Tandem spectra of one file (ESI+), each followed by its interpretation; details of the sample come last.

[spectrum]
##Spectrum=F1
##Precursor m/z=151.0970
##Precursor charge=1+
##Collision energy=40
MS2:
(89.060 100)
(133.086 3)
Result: [M+H]+ of C6H14O4; a weak lead is Triethylene glycol, OCCOCCOCCO or something close to it. Class: Organooxygen compounds. Confidence 0.53. It comes off at 64 s.
Annotated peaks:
  89.060: C4H9O2+
Chance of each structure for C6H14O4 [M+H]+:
  Triethylene glycol, OCCOCCOCCO: 0.48
  something else: 0.52

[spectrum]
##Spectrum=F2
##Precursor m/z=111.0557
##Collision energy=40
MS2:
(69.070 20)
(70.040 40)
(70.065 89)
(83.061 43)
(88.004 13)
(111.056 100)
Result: C5H7N2O+; most likely C5H6N2O as [M+H]+. No structure assigned. The spectrum may be mixed. It comes off at 65 s.

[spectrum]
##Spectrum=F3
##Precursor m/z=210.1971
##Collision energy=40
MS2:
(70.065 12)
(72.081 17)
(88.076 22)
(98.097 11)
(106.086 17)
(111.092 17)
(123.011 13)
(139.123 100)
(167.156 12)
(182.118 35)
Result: Tentative composition C12H24N3+. Confidence 0.51. The spectrum may be mixed. It comes off at 66 s.
Annotated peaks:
  70.065: C4H8N+
  72.081: C4H10N+
  98.097: C6H12N+
  111.092: C6H11N2+
  139.123: C8H15N2+

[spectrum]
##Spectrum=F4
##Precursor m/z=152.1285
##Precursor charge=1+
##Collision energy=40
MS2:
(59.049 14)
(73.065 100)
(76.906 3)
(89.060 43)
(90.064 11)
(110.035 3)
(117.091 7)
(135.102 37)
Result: [M+NH4]+ of C6H14O3; a weak lead is 2-(2-Ethoxyethoxy)ethanol, CCOCCOCCO or something close to it. Class: Organooxygen compounds. Confidence 0.52. It comes off at 66 s.
Annotated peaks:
  59.049: C3H7O+
  73.065: C4H9O+
  89.060: C4H9O2+
  117.091: C6H13O2+
  135.102: C6H15O3+
Chance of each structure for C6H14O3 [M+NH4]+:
  2-(2-Ethoxyethoxy)ethanol, CCOCCOCCO: 0.48
  something else: 0.52

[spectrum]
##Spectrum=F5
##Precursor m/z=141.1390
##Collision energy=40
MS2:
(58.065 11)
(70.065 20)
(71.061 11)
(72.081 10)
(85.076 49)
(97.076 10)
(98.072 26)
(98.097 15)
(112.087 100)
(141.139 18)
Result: C8H17N2+; most likely C8H16N2 as [M+H]+. No structure assigned. The spectrum may be mixed. It comes off at 67 s.

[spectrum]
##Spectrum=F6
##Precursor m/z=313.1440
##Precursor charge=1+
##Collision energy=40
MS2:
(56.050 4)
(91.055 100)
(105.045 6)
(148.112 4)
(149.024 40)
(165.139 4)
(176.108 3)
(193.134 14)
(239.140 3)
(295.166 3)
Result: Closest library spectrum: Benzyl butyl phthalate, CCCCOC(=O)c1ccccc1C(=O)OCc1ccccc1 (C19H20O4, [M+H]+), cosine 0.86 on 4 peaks; too weak to name it. No confident formula. By mass alone: 105.045 C6H5N2+, 91.055 C7H7+. Possible markers: 91.055 (benzyl or tropylium). It comes off at 67 s.

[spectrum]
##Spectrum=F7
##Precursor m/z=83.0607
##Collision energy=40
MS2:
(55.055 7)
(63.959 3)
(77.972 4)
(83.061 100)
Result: The ion is C4H7N2+. It comes off at 67 s.

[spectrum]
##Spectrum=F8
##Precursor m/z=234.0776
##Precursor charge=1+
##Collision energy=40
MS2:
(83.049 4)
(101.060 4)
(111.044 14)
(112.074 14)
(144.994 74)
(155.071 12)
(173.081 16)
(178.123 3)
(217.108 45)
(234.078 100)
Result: C7H17NNaO4S+; most likely C7H17NO4S as [M+Na]+. No structure assigned. Confidence 0.75. It comes off at 68 s.
Annotated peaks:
  83.049: C5H7O+
  101.060: C5H9O2+
  111.044: C6H7O2+
  112.074: C4H11NNaO+
  144.994: C3H6NaO3S+
  234.078: precursor
Chance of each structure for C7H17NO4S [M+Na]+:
  C[N+](C)(CCO)CCCS(=O)(=O)[O-]: 0.35
  something else: 0.65

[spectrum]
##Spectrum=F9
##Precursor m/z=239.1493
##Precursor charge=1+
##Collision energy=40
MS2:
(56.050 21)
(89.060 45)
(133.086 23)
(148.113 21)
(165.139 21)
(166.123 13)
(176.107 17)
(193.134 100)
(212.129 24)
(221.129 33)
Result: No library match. No confident formula. By mass alone: 166.123 C10H16NO+, 165.139 C10H17N2+, 133.086 C6H13O3+, 89.060 C4H9O2+, 56.050 C3H6N+. Possible markers: 133.086 (polyethylene glycol unit), 89.060 (polyethylene glycol unit). The spectrum may be mixed. It comes off at 68 s.

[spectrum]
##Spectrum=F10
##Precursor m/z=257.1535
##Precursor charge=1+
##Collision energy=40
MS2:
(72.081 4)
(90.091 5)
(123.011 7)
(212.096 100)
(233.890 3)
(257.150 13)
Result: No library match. No confident formula. Mass differences fit C2H7N to 212.096. By mass alone: 90.091 C4H12NO+. It comes off at 68 s.

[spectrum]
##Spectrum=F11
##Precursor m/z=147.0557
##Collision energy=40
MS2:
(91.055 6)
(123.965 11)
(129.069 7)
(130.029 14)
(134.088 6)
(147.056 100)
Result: C8H7N2O+; most likely C8H6N2O as [M+H]+. No structure assigned. The spectrum may be mixed. It comes off at 69 s.

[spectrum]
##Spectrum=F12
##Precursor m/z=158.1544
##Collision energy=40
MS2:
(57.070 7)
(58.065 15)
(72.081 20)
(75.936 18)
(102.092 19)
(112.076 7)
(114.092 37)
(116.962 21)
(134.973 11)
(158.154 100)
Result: C9H20NO+; most likely C9H19NO as [M+H]+. No structure assigned. Confidence 0.89. The spectrum may be mixed. It comes off at 69 s.
Annotated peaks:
  57.070: C4H9+
  58.065: C3H8N+
  72.081: C4H10N+
  102.092: C5H12NO+
  114.092: C6H12NO+
  158.154: precursor

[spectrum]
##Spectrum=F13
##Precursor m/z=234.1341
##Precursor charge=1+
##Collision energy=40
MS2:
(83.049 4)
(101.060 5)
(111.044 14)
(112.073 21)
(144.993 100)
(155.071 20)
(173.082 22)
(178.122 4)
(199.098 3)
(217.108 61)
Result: The ion is C10H20NO5+. The spectrum may be mixed. It comes off at 70 s.

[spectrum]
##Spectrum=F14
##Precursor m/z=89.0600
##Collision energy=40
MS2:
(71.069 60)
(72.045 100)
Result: Tentative composition C4H9O2+. May be an in-source fragment. It comes off at 70 s.

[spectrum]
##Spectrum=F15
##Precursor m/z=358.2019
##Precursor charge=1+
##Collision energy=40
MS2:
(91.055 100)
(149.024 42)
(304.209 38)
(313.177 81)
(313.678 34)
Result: The ion is C21H28NO4+. Some main peaks are unassigned, so the spectrum may be mixed. It comes off at 70 s.

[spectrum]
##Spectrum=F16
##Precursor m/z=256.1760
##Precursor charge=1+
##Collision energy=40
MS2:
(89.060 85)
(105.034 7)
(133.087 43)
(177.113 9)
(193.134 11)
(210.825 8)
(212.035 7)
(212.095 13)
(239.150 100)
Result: [M+NH4]+ of C10H22O6; probably pentaethylene glycol, OCCOCCOCCOCCOCCO or a near isomer. Class: Organooxygen compounds. Confidence 0.73. It comes off at 70 s.
Annotated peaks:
  89.060: C4H9O2+
  105.034: C7H5O+
  133.087: C6H13O3+
  177.113: C8H17O4+
  239.150: C10H23O6+
Chance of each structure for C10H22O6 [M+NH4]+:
  pentaethylene glycol, OCCOCCOCCOCCOCCO: 0.45
  something else: 0.55

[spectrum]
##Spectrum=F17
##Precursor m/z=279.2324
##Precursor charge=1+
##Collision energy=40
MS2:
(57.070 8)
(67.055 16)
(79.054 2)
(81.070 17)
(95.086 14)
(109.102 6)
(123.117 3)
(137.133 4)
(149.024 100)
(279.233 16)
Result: The ion is C18H31O2+. Some main peaks are unassigned, so the spectrum may be mixed. The spectrum may be mixed. It comes off at 70 s.

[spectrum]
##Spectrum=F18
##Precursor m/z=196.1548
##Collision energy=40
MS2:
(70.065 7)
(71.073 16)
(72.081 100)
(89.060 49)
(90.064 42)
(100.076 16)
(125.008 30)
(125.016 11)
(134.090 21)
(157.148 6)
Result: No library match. No confident formula. The spectrum may be mixed. It comes off at 70 s.

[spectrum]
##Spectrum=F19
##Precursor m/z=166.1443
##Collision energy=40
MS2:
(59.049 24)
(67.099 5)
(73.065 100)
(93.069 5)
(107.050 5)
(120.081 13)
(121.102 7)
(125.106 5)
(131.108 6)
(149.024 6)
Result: C7H20NO3+; most likely C7H16O3 as [M+NH4]+. No structure assigned. Class: Organooxygen compounds. Confidence 0.89. It comes off at 70 s.
Annotated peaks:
  59.049: C3H7O+
  73.065: C4H9O+
  131.108: C7H15O2+
Chance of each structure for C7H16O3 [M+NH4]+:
  1-(1-methoxypropan-2-yloxy)propan-2-ol, COCC(C)OCC(C)O: 0.09
  1-(2-methoxypropoxy)propan-2-ol, COC(C)COCC(C)O: 0.04
  2-(1-methoxypropan-2-yloxy)propan-1-ol, COCC(C)OC(C)CO: 0.04
  1-ethoxy-2-(2-methoxyethoxy)ethane, CCOCCOCCOC: 0.03
  something else: 0.80

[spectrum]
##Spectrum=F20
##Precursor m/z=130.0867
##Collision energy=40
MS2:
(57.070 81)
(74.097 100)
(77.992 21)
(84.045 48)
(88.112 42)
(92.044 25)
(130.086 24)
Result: C6H12NO2+; most likely C6H11NO2 as [M+H]+. No structure assigned. Confidence 0.84. The spectrum may be mixed. It comes off at 70 s.
Annotated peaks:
  57.070: C4H9+
  74.097: C4H12N+
  84.045: C4H6NO+
  130.086: precursor

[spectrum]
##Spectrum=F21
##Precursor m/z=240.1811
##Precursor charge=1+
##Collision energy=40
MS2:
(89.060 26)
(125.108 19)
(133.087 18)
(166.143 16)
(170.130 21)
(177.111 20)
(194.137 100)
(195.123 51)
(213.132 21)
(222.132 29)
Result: Tentative composition C10H26NO5+. The call may need more than this one scan. It comes off at 71 s.

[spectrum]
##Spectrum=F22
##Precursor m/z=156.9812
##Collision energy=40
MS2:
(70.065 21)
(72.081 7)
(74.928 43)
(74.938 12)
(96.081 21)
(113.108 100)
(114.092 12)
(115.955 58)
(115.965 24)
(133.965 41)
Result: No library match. No confident formula. The spectrum may be mixed. It comes off at 72 s.

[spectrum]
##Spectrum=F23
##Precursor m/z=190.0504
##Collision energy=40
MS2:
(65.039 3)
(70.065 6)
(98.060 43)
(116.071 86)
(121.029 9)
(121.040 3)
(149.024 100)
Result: Tentative composition C10H8NO3+. The spectrum may be mixed. It comes off at 73 s.

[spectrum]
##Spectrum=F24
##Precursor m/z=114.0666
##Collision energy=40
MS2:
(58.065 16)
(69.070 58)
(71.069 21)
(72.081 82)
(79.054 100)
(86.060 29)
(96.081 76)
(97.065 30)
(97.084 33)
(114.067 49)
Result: Tentative composition C4H8N3O+. The spectrum may be mixed. It comes off at 73 s.

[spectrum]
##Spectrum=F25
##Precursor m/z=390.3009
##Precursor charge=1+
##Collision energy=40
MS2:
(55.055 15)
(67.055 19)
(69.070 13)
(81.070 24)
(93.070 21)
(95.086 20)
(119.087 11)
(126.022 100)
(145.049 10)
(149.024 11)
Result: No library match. No confident formula. By mass alone: 95.086 C7H11+, 93.070 C7H9+, 81.070 C6H9+, 69.070 C5H9+, 67.055 C5H7+, 55.055 C4H7+. It comes off at 73 s.

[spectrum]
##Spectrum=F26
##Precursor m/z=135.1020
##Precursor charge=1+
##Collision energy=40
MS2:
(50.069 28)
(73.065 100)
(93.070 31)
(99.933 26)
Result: C6H15O3+; most likely C6H14O3 as [M+H]+. No structure assigned. Class: Organooxygen compounds. Confidence 0.78. It comes off at 74 s.
Annotated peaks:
  73.065: C4H9O+
Chance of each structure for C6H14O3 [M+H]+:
  2-(2-Ethoxyethoxy)ethanol, CCOCCOCCO: 0.41
  something else: 0.59

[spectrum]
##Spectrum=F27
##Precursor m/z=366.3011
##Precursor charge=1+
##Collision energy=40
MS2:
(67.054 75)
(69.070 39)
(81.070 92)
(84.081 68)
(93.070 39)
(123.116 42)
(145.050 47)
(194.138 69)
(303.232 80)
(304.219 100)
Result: Tentative composition C22H40NO3+. Confidence 0.83. It comes off at 74 s.
Annotated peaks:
  67.054: C5H7+
  69.070: C5H9+
  81.070: C6H9+
  84.081: C5H10N+
  93.070: C7H9+
  123.116: C9H15+
  303.232: C20H31O2+

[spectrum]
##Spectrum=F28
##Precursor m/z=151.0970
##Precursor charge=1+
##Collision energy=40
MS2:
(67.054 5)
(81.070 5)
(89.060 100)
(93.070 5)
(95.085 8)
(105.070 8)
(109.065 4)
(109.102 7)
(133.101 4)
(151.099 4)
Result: [M+H]+ of C6H14O4; a weak lead is Triethylene glycol, OCCOCCOCCO or something close to it. Class: Organooxygen compounds. Confidence 0.52. It comes off at 75 s.
Annotated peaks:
  67.054: C5H7+
  89.060: C4H9O2+
Chance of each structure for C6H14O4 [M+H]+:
  Triethylene glycol, OCCOCCOCCO: 0.46
  something else: 0.54

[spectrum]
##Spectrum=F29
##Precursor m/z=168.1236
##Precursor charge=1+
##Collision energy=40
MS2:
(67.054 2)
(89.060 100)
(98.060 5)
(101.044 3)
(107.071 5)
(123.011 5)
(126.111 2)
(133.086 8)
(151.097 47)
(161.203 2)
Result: [M+NH4]+ of C6H14O4; a weak lead is Triethylene glycol, OCCOCCOCCO or something close to it. Confidence 0.52. It comes off at 76 s.
Annotated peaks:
  89.060: C4H9O2+
  107.071: C4H11O3+
  133.086: C6H13O3+
  151.097: C6H15O4+
Chance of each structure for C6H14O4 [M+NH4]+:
  Triethylene glycol, OCCOCCOCCO: 0.49
  something else: 0.51

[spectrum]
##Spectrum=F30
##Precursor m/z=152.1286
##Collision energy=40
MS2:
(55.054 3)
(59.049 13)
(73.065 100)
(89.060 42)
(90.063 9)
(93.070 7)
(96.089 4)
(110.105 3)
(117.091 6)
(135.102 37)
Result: [M+NH4]+ of C6H14O3; a weak lead is 2-(2-Ethoxyethoxy)ethanol, CCOCCOCCO or something close to it. Class: Organooxygen compounds. Confidence 0.52. It comes off at 76 s.
Annotated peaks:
  59.049: C3H7O+
  73.065: C4H9O+
  89.060: C4H9O2+
  117.091: C6H13O2+
  135.102: C6H15O3+
Chance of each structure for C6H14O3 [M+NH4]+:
  2-(2-Ethoxyethoxy)ethanol, CCOCCOCCO: 0.48
  something else: 0.52

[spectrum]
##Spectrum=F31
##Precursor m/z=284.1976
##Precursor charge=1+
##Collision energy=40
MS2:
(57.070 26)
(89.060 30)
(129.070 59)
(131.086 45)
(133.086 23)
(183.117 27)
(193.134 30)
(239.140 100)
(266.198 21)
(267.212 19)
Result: Tentative composition C14H26N3O3+. The call may need more than this one scan. Confidence 0.76. It comes off at 77 s.
Annotated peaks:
  57.070: C4H9+
  129.070: C10H9+
  131.086: C10H11+
  193.134: C11H17N2O+
  239.140: C12H19N2O3+

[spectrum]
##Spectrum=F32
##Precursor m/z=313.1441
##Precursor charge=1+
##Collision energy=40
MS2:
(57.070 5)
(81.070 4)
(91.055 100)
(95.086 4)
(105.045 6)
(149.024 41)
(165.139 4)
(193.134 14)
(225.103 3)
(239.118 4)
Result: [M+H]+ of C19H20O4; probably Benzyl butyl phthalate, CCCCOC(=O)c1ccccc1C(=O)OCc1ccccc1 or a near isomer. Class: Benzene and substituted derivatives. Confidence 0.82. It comes off at 77 s.
Annotated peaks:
  57.070: C4H9+
  81.070: C6H9+
  91.055: C7H7+
  95.086: C7H11+
  149.024: C8H5O3+
Chance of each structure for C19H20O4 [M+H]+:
  Benzyl butyl phthalate, CCCCOC(=O)c1ccccc1C(=O)OCc1ccccc1: 0.82
  something else: 0.18

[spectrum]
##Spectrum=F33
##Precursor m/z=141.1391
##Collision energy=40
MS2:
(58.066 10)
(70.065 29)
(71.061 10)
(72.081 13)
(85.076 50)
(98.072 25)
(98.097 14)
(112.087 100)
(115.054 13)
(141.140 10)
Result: C8H17N2+; most likely C8H16N2 as [M+H]+. No structure assigned. The spectrum may be mixed. It comes off at 77 s.

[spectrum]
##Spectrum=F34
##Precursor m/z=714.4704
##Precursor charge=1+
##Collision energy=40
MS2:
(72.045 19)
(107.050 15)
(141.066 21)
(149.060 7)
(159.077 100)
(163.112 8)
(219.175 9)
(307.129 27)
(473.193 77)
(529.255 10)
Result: [M+NH4]+ of C40H60N2O8, probably Antioxidant 697, CC(C)(C)c1cc(CCC(=O)OCCNC(=O)C(=O)NCCOC(=O)CCc2cc(C(C)(C)C)c(O)c(C(C)(C)C)c2)cc(C(C)(C)C)c1O. Class: Carboxylic acids and derivatives. Confidence 0.87. It comes off at 78 s.
Annotated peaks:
  72.045: C3H6NO+
  107.050: C7H7O+ hydroxybenzyl
  141.066: C6H9N2O2+
  149.060: C9H9O2+
  159.077: C6H11N2O3+
  163.112: C11H15O+
  219.175: C15H23O+
  307.129: C15H19N2O5+
  473.193: C24H29N2O8+
  529.255: C28H37N2O8+
Chance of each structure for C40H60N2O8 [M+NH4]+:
  Antioxidant 697, CC(C)(C)c1cc(CCC(=O)OCCNC(=O)C(=O)NCCOC(=O)CCc2cc(C(C)(C)C)c(O)c(C(C)(C)C)c2)cc(C(C)(C)C)c1O: 0.87
  something else: 0.13

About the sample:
Mass spectrometer: Thermo Q Exactive HF-X Orbitrap
Run type: pooled QC
Method: positive ion data-dependent MS/MS
Sample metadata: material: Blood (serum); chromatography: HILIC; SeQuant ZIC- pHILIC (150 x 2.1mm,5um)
Data set: Aromatic Microbial Metabolite Hippuric Acid Potentiates Pro-Inflammatory Responses in Macrophages through TLR-MyD88 Signaling and Lipid Remodeling - Non-targeted metabolomics of C57BL/6 mice infected with Escherichia coli
